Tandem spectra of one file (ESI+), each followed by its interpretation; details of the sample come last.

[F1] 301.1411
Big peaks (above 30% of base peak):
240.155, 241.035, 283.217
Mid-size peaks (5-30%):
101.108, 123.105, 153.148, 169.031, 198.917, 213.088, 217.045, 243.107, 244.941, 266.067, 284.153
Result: Tentative composition C16H22NaO4+. Much of the strong signal is not assigned to this ion. RT 13.0 min.

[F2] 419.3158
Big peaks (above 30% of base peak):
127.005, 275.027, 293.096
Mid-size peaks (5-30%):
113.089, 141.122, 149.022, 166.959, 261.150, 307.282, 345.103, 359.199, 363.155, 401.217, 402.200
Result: Composition C26H43O4+; not identified further. A better scan would help confirm this. Much of the strong signal is not assigned to this ion. RT 13.0 min.

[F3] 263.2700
Big peaks (above 30% of base peak):
104.992, 132.138 [C7H18NO+]
Result: Tentative composition C14H35N2O2+. A better scan would help confirm this. RT 13.1 min.

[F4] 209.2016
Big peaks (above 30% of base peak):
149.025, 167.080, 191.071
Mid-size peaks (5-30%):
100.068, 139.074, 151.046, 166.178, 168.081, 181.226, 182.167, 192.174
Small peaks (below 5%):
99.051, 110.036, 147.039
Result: Tentative composition C13H25N2+. A better scan would help confirm this. Much of the strong signal is not assigned to this ion. RT 13.4 min.

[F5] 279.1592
Big peaks (above 30% of base peak):
149.024 [C8H5O3+]
Result: Ion C16H23O4+, likely [M+H]+ of C16H22O4; structure open. Class: Benzene and substituted derivatives. RT 13.4 min.
Possible structures for C16H22O4 [M+H]+ (probability): Dibutyl phthalate, CCCCOC(=O)c1ccccc1C(=O)OCCCC (29%); Diisobutyl phthalate, CC(C)COC(=O)c1ccccc1C(=O)OCC(C)C (7%); Octyl hydrogen phthalate, CCCCCCCCOC(=O)c1ccccc1C(=O)O (7%); none of these (57%)

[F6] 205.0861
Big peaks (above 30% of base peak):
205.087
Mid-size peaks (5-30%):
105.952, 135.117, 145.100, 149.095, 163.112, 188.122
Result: Tentative composition C12H13O3+. A better scan would help confirm this. RT 12.7 min.

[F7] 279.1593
Big peaks (above 30% of base peak):
149.023 [C8H5O3+]
Mid-size peaks (5-30%):
95.085 [C7H11+]
Small peaks (below 5%):
109.102 [C8H13+], 123.117, 261.224
Result: Tentatively Dibutyl phthalate, CCCCOC(=O)c1ccccc1C(=O)OCCCC or a related isomer (C16H22O4, [M+H]+). Class: Benzene and substituted derivatives. RT 12.6 min.
Possible structures for C16H22O4 [M+H]+ (probability): Dibutyl phthalate, CCCCOC(=O)c1ccccc1C(=O)OCCCC (52%); Diisobutyl phthalate, CC(C)COC(=O)c1ccccc1C(=O)OCC(C)C (7%); MEHP, CCCCC(CC)COC(=O)c1ccccc1C(=O)O (5%); none of these (36%)

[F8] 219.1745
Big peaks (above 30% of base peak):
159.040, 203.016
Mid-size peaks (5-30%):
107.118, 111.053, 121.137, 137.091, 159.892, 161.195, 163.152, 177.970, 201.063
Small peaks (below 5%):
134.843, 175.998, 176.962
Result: Tentative composition C15H23O+. A better scan would help confirm this. Much of the strong signal is not assigned to this ion. RT 14.0 min.

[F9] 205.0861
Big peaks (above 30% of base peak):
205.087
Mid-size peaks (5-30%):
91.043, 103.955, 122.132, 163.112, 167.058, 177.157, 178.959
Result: Tentative composition C12H13O3+. A better scan would help confirm this. RT 13.5 min.

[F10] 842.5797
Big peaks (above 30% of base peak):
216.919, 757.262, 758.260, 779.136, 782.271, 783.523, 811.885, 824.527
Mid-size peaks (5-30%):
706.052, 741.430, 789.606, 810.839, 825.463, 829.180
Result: Tentative composition C50H76N5O6+. This ion alone may not settle the call. Much of the strong signal is not assigned to this ion. RT 14.3 min.

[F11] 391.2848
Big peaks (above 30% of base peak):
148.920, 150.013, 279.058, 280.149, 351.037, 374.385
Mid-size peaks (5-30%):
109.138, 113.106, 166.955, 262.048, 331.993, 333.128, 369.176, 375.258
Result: Tentative composition C24H39O4+. A better scan would help confirm this. Much of the strong signal is not assigned to this ion. RT 12.9 min.

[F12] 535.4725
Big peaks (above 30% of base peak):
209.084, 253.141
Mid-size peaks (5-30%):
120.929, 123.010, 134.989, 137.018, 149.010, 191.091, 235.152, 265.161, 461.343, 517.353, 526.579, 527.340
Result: Composition C34H63O4+; not identified further. A better scan would help confirm this. Much of the strong signal is not assigned to this ion. RT 13.5 min.

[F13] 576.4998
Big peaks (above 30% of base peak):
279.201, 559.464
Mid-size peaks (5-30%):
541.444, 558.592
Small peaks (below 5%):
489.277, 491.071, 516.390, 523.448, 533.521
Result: Tentative composition C36H66NO4+. A better scan would help confirm this. RT 12.6 min.

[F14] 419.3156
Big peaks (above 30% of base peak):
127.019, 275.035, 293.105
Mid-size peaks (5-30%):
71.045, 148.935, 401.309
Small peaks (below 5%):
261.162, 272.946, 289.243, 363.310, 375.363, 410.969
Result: Composition C26H43O4+; not identified further. A better scan would help confirm this. Much of the strong signal is not assigned to this ion. RT 13.6 min.

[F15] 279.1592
Big peaks (above 30% of base peak):
149.023 [C8H5O3+]
Result: Ion C16H23O4+, likely [M+H]+ of C16H22O4; structure open. Class: Benzene and substituted derivatives. RT 14.5 min.
Possible structures for C16H22O4 [M+H]+ (probability): Diisobutyl phthalate, CC(C)COC(=O)c1ccccc1C(=O)OCC(C)C (29%); Dibutyl phthalate, CCCCOC(=O)c1ccccc1C(=O)OCCCC (7%); Octyl hydrogen phthalate, CCCCCCCCOC(=O)c1ccccc1C(=O)O (6%); none of these (58%)

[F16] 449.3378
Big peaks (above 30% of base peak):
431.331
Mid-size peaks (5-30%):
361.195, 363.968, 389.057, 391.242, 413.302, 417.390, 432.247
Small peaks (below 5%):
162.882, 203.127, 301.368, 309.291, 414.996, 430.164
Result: Tentative composition C26H45N2O4+. RT 12.2 min.

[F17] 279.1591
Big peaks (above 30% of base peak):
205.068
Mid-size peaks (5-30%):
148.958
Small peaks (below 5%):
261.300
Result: Tentative composition C16H23O4+. Much of the strong signal is not assigned to this ion. RT 13.8 min.

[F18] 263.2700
Big peaks (above 30% of base peak):
104.992, 132.138 [C7H18NO+]
Small peaks (below 5%):
180.979
Result: Tentative composition C14H35N2O2+. A better scan would help confirm this. RT 13.6 min.

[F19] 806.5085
Big peaks (above 30% of base peak):
806.509 [precursor]
Mid-size peaks (5-30%):
152.007 [C3H3N3NaO3+], 370.174 [C18H25N3NaO4+], 588.341
Small peaks (below 5%):
184.074, 219.175 [C15H23O+], 241.157 [C15H22NaO+]
Result: Tentatively CC(C)Cc1cc(Cn2c(=O)n(Cc3cc(CC(C)C)c(O)c(C(C)(C)C)c3)c(=O)n(Cc3cc(CC(C)C)c(O)c(C(C)(C)C)c3)c2=O)cc(C(C)(C)C)c1O or a related isomer (C48H69N3O6, [M+Na]+). Class: Benzene and substituted derivatives. RT 14.0 min.
Possible structures for C48H69N3O6 [M+Na]+ (probability): Irganox 3114, CC(C)(C)c1cc(Cn2c(=O)n(Cc3cc(C(C)(C)C)c(O)c(C(C)(C)C)c3)c(=O)n(Cc3cc(C(C)(C)C)c(O)c(C(C)(C)C)c3)c2=O)cc(C(C)(C)C)c1O (30%); CC(C)Cc1cc(Cn2c(=O)n(Cc3cc(CC(C)C)c(O)c(C(C)(C)C)c3)c(=O)n(Cc3cc(CC(C)C)c(O)c(C(C)(C)C)c3)c2=O)cc(C(C)(C)C)c1O (3%); none of these (67%)

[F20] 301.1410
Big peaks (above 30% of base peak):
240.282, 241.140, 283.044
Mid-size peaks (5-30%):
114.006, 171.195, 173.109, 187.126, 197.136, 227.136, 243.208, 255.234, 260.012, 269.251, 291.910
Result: Tentative composition C16H22NaO4+. Much of the strong signal is not assigned to this ion. RT 13.6 min.

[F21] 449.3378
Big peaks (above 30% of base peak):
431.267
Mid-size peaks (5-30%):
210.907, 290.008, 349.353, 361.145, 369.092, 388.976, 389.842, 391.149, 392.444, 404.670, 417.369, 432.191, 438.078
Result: Tentative composition C26H45N2O4+. A better scan would help confirm this. Much of the strong signal is not assigned to this ion. RT 12.6 min.

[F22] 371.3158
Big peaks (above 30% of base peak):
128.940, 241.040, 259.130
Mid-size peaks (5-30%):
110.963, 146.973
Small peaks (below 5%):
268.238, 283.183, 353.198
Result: Composition C22H43O4+; not identified further. A better scan would help confirm this. Much of the strong signal is not assigned to this ion. RT 12.2 min.

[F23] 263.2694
Big peaks (above 30% of base peak):
104.992, 132.138 [C7H18NO+]
Small peaks (below 5%):
180.978, 245.227
Result: Tentative composition C14H35N2O2+. A better scan would help confirm this. RT 12.3 min.

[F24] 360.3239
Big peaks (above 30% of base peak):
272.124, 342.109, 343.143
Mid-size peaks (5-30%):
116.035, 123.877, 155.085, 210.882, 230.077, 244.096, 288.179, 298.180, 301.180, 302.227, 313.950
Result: Composition C22H43NNaO+; not identified further. This ion alone may not settle the call. Much of the strong signal is not assigned to this ion. RT 13.8 min.

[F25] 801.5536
Big peaks (above 30% of base peak):
219.161 [C12H19N4+]
Mid-size peaks (5-30%):
203.167, 743.324, 783.645, 784.457, 801.554 [precursor]
Small peaks (below 5%):
184.000, 671.422, 716.477 [C47H62N3O3+], 717.236, 728.415, 741.031, 765.213, 782.834
Result: Tentatively Irganox 3114, CC(C)(C)c1cc(Cn2c(=O)n(Cc3cc(C(C)(C)C)c(O)c(C(C)(C)C)c3)c(=O)n(Cc3cc(C(C)(C)C)c(O)c(C(C)(C)C)c3)c2=O)cc(C(C)(C)C)c1O or a related isomer (C48H69N3O6, [M+NH4]+). A better scan would help confirm this. RT 14.3 min.
Possible structures for C48H69N3O6 [M+NH4]+ (probability): Irganox 3114, CC(C)(C)c1cc(Cn2c(=O)n(Cc3cc(C(C)(C)C)c(O)c(C(C)(C)C)c3)c(=O)n(Cc3cc(C(C)(C)C)c(O)c(C(C)(C)C)c3)c2=O)cc(C(C)(C)C)c1O (31%); none of these (69%)

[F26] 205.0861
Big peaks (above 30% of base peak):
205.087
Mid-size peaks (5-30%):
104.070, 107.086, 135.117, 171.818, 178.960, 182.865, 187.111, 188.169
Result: Composition C12H13O3+; not identified further. A better scan would help confirm this. RT 14.2 min.

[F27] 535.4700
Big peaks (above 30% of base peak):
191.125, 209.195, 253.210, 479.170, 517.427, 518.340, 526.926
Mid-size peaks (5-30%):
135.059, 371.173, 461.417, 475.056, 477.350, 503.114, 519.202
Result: Composition C34H63O4+; not identified further. A better scan would help confirm this. Much of the strong signal is not assigned to this ion. RT 13.2 min.

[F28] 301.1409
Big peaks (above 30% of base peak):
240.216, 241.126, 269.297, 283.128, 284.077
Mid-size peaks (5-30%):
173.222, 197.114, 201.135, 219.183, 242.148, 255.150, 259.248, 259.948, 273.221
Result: Composition C16H22NaO4+; not identified further. This ion alone may not settle the call. Much of the strong signal is not assigned to this ion. RT 12.3 min.

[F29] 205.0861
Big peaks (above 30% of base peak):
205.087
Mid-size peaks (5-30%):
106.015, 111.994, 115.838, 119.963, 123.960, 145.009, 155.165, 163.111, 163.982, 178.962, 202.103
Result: Tentative composition C12H13O3+. A better scan would help confirm this. RT 12.3 min.

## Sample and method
Organism: Homo sapiens
Instrument: LTQ Velos ETD
Preparation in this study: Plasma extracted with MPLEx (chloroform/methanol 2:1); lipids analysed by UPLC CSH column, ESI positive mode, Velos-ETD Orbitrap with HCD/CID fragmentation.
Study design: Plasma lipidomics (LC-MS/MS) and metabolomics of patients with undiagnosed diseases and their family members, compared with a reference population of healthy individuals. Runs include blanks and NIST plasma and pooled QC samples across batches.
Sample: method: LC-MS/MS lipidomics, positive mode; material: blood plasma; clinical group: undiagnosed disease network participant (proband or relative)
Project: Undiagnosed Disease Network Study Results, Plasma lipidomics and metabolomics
